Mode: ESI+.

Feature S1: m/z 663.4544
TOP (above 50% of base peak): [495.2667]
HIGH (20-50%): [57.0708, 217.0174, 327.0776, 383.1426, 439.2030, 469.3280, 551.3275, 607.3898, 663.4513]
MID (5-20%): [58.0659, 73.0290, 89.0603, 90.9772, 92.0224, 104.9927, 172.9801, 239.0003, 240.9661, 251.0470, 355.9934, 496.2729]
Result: Ion formula C42H64O4P+; adduct and structure open. This scan alone may not settle the call. It comes off at 21.4 min.

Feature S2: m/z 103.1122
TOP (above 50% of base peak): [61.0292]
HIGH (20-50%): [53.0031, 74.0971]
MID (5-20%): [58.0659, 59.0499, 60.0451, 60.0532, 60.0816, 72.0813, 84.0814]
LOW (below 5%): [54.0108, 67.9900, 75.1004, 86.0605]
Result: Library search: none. Formula: undetermined. Low-mass fragments fit 74.0971 C4H12N+, 72.0813 C4H10N+. It comes off at 21.4 min.

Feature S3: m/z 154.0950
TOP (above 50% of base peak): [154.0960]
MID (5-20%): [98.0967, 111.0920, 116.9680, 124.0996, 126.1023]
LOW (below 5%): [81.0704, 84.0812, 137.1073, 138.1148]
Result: Ion formula C5H13N3NaO+; adduct and structure open. Another ion of the same compound would help confirm this. It comes off at 21.4 min.

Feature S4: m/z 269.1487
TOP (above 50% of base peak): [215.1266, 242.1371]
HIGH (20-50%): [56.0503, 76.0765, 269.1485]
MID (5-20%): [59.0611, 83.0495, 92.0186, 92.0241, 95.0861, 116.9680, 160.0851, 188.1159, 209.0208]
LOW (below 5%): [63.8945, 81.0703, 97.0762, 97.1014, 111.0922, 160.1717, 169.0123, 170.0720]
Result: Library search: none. Formula: undetermined. Low-mass fragments fit 95.0861 C7H11+, 92.0241 C4H2N3+, 83.0495 C5H7O+, 76.0765 C3H10NO+. It comes off at 21.5 min.

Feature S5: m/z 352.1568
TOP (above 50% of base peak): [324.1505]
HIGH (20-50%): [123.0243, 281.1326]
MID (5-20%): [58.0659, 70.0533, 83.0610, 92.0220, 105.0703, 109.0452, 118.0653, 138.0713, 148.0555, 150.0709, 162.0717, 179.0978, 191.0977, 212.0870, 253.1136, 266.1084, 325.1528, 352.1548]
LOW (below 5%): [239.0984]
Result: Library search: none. Formula: undetermined. Low-mass fragments fit 118.0653 C8H8N+, 105.0703 C8H9+, 83.0610 C4H7N2+, 58.0659 C3H8N+. It comes off at 21.5 min.

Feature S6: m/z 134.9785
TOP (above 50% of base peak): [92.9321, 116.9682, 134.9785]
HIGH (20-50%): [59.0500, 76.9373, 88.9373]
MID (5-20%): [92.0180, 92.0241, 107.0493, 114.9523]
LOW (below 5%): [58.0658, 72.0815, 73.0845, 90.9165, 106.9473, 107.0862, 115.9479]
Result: Reads as inorganic or metal-containing ion. Estimated probability 0.80. It comes off at 21.5 min.

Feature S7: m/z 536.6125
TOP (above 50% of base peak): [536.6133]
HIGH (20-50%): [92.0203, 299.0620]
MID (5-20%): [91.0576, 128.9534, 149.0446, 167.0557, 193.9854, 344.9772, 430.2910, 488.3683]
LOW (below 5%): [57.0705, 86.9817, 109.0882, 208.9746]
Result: Reads as siloxane background ion. Estimated probability 0.95. It comes off at 21.5 min.

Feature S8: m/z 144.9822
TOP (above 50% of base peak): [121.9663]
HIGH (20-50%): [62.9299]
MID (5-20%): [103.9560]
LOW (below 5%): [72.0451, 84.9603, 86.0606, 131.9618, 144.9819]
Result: Reads as inorganic or metal-containing ion. Estimated probability 0.80. It comes off at 21.6 min.

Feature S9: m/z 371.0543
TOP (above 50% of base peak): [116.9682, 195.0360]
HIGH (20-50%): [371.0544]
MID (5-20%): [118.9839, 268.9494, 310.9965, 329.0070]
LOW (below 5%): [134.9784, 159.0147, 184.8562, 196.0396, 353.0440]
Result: Reads as metal adduct ion. Estimated probability 0.78. It comes off at 21.6 min.

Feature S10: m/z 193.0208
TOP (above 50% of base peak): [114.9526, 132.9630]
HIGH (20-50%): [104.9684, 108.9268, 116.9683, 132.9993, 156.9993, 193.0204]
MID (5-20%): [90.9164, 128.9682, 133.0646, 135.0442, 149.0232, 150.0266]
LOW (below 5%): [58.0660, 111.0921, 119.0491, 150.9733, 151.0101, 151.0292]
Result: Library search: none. Formula: undetermined. Neutral losses: 2 H2O to 156.9993, C2H4O2 to 132.9993. It comes off at 21.6 min.

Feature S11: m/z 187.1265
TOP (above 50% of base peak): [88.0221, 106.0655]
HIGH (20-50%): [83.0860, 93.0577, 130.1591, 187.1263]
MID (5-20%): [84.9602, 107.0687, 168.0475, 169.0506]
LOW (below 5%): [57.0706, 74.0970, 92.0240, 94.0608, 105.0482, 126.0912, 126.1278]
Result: Best ion formula, uncertain: C9H19N2S+. It comes off at 21.7 min.

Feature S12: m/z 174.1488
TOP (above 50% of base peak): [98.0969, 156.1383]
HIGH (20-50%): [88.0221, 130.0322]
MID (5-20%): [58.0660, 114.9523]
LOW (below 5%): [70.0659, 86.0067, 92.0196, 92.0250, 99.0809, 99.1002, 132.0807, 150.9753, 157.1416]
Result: Ion formula C9H20NO2+; adduct and structure open. Estimated probability 1.00. It comes off at 21.7 min.
Annotated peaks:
156.1383 = C9H18NO+ (H2O lost)
98.0969 = C6H12N+ (C3H8O2 lost)
58.0660 = C3H8N+ (C6H12O2 lost)
Structure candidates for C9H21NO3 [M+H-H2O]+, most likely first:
Triisopropanolamine, CC(O)CN(CC(C)O)CC(C)O (0.30)
none of these (0.70)

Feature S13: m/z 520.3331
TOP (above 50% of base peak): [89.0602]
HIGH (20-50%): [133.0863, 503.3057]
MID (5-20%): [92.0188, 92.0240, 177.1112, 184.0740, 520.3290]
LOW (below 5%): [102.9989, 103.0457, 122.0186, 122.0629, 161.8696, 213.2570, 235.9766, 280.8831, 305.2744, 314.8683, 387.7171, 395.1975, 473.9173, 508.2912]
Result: [M+NH4]+ of C22H46O12; best candidate, uncertain: undecaethylene glycol, OCCOCCOCCOCCOCCOCCOCCOCCOCCOCCOCCO. Likely class: Organooxygen compounds. This scan alone may not settle the call. Estimated probability 0.55. It comes off at 21.7 min.
Annotated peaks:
520.3290 = C22H50NO12+ precursor
133.0863 = C6H13O3+
89.0602 = C4H9O2+
Structure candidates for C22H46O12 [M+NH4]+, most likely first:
undecaethylene glycol, OCCOCCOCCOCCOCCOCCOCCOCCOCCOCCOCCO (0.55)
none of these (0.45)

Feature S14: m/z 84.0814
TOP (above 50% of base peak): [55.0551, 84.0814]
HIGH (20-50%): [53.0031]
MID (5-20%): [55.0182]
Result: Best ion formula, uncertain: C5H10N+. Estimated probability 0.85. It comes off at 21.7 min.
Annotated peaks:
84.0814 = C5H10N+ precursor
55.0551 = C4H7+ (CH3N lost)

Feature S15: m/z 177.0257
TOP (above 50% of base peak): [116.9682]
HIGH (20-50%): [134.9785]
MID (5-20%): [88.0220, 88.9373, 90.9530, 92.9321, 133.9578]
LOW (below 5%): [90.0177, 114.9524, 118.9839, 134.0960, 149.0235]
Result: Reads as inorganic or metal-containing ion. Estimated probability 0.80. It comes off at 21.8 min.

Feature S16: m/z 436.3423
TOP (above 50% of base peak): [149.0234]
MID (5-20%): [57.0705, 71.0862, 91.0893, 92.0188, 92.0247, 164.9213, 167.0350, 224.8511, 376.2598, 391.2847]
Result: Ion C26H46NO4+, likely [M+NH4]+ of C26H42O4; structure open. Likely class: Benzene and substituted derivatives. Estimated probability 0.89. It comes off at 21.8 min.
Annotated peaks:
391.2847 = C24H39O4+ (C2H7N lost)
167.0350 = C8H7O4+
149.0234 = C8H5O3+
71.0862 = C5H11+
57.0705 = C4H9+
Structure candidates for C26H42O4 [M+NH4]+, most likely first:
Dinonyl phthalate, CCCCCCCCCOC(=O)c1ccccc1C(=O)OCCCCCCCCC (0.11)
Octyl decyl phthalate, CCCCCCCCCCOC(=O)c1ccccc1C(=O)OCCCCCCCC (0.05)
1-O-heptyl 2-O-undecyl benzene-1,2-dicarboxylate, CCCCCCCCCCCOC(=O)c1ccccc1C(=O)OCCCCCCC (0.04)
bis(2-ethylheptyl) benzene-1,2-dicarboxylate, CCCCCC(CC)COC(=O)c1ccccc1C(=O)OCC(CC)CCCCC (0.03)
none of these (0.77)

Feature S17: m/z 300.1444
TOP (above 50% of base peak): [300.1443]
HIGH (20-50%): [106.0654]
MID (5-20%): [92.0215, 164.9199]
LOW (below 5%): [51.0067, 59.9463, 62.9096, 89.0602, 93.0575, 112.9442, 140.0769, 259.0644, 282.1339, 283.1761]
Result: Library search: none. Candidate ion formulas, none certain: C14H22NO6+, score 0.83. The first would be C14H21NO6 as [M+H]+. If C14H22NO6+: assigned ions: 282.1339 C14H20NO5+, 106.0654 C7H8N+, 89.0602 C4H9O2+. Neutral losses: H2O to 282.1339. It comes off at 21.8 min.

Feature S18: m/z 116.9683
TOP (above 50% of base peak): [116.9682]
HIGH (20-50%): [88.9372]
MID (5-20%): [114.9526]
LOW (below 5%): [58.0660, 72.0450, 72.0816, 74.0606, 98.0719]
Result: Reads as inorganic or metal-containing ion. Estimated probability 0.80. It comes off at 21.8 min.

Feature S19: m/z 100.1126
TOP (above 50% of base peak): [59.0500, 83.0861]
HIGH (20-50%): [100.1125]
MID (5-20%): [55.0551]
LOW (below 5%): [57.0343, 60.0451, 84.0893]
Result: Ion formula C6H14N+; adduct and structure open. It comes off at 21.8 min.

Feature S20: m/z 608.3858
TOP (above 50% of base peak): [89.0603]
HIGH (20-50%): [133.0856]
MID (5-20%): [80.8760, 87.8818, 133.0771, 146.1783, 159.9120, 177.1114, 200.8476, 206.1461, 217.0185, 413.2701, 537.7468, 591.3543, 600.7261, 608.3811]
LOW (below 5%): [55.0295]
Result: [M+NH4]+ of C26H54O14, probably HO-PEG13-OH, OCCOCCOCCOCCOCCOCCOCCOCCOCCOCCOCCOCCOCCO. Likely class: Organooxygen compounds. This scan alone may not settle the call. Estimated probability 0.72. It comes off at 21.9 min.
Annotated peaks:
608.3811 = C26H58NO14+ precursor
133.0856 = C6H13O3+ (*CCOCCOCCO)
89.0603 = C4H9O2+ (*CCOCCO)
Structure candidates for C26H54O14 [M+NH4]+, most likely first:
HO-PEG13-OH, OCCOCCOCCOCCOCCOCCOCCOCCOCCOCCOCCOCCOCCO (0.72)
none of these (0.28)

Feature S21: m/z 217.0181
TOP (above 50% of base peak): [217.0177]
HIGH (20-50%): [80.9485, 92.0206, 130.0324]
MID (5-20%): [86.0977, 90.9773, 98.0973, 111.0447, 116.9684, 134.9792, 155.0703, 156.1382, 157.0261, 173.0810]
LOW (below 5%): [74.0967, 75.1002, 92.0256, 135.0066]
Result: Reads as inorganic or metal-containing ion. This scan alone may not settle the call. Estimated probability 0.78. It comes off at 21.9 min.

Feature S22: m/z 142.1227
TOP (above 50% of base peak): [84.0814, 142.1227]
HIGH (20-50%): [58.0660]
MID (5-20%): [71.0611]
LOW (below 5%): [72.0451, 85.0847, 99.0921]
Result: Ion C8H16NO+, likely [M+H]+ of C8H15NO; structure open. Estimated probability 0.72. It comes off at 21.9 min.
Annotated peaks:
142.1227 = C8H16NO+ precursor
84.0814 = C5H10N+ (C3H6O lost)
72.0451 = C3H6NO+ (C5H10 lost)
58.0660 = C3H8N+ (C5H8O lost)

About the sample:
Source: Homo sapiens
Acquired on: Q-Exactive MS
Study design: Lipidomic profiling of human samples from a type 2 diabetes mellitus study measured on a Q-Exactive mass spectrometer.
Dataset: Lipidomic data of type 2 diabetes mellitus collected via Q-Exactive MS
Keywords: metabolomics
Accession: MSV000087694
